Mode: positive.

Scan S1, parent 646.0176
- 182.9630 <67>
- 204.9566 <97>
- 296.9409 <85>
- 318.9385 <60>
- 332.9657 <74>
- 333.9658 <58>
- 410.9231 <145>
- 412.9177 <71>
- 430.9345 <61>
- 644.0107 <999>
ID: Likely inorganic or metal-containing ion. Estimated probability 0.65. tR 0.2 min.

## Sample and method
Source given for the study: Marine Sediment
Instrument: impact
Method: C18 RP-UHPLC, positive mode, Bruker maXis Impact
Material: marine reef sediment
Extract: 50% methanol
Project: SEED Sediment Samples Dec 2018
